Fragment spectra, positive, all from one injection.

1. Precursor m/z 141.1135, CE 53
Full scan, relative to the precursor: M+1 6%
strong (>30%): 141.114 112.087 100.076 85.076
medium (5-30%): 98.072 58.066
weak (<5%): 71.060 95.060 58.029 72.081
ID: Likely Methenamine, C1N2CN3CN1CN(C2)C3 (C6H12N4, [M+H]+). Eluted at 642 s.
Annotated peaks: m/z 141.114 precursor; m/z 112.087 C5H10N3+ (CH3N lost); m/z 98.072 C4H8N3+ (C2H5N lost); m/z 95.060 C5H7N2+ (CH6N2 lost); m/z 85.076 C4H9N2+ (C2H4N2 lost); m/z 72.081 C4H10N+ (C2H3N3 lost); m/z 71.060 C3H7N2+ (C3H6N2 lost); m/z 58.066 C3H8N+ (C3H5N3 lost)
Ranked candidates for C6H12N4 [M+H]+: Methenamine, C1N2CN3CN1CN(C2)C3 (80%); not listed (20%)

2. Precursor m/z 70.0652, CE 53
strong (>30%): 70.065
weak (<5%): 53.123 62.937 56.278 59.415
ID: Composition C4H8N+; not identified further. Possibly formed in the source. Eluted at 636 s.

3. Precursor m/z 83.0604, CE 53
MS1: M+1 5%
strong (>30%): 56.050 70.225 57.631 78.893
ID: Composition C4H7N2+; not identified further. A better scan would help confirm this. Much of the strong signal is not assigned to this ion. Eluted at 642 s.

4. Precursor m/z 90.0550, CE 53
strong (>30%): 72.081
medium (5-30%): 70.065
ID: Composition C3H8NO2+; not identified further. Much of the strong signal is not assigned to this ion. The spectrum may be mixed. Eluted at 639 s.

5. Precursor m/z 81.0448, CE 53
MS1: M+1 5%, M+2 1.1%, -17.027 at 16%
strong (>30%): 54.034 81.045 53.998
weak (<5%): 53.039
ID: Likely formula C4H4N2 ([M+H]+, ion C4H5N2+). Eluted at 639 s.
Annotated peaks: m/z 81.045 precursor; m/z 54.034 C3H4N+ (HCN lost)
Ranked candidates: Pyrimidine, c1cncnc1 as [M+H]+ (34%); 1H-imidazol-5-ylmethanol, OCc1cnc[nH]1 as [M+H-H2O]+ (7%); Pyrazine, c1cnccn1 as [M+H]+ (3%); not listed (56%)

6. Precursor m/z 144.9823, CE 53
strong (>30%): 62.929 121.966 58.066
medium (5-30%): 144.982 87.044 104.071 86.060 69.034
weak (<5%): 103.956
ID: Likely inorganic or metal-containing ion. A better scan would help confirm this. Eluted at 636 s.

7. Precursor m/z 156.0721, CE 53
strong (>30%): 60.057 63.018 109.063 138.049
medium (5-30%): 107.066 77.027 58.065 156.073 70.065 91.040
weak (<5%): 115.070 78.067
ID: No annotation. Eluted at 642 s.

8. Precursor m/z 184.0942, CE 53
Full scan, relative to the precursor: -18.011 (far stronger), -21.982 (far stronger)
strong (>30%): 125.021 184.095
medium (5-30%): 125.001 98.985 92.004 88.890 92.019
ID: Likely formula C7H15NO3 ([M+Na]+, ion C7H15NNaO3+). Class: Organonitrogen compounds. This ion alone may not settle the call. Eluted at 636 s.
Annotated peaks: m/z 184.095 precursor; m/z 125.021 C4H6NaO3+ (C3H9N lost)

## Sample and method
Acquired on: Thermo Q Exactive Orbitrap
This injection: run type: pooled QC; material: Duodenum; sample source: Quality Control; treatment group: Quality Control
Dataset: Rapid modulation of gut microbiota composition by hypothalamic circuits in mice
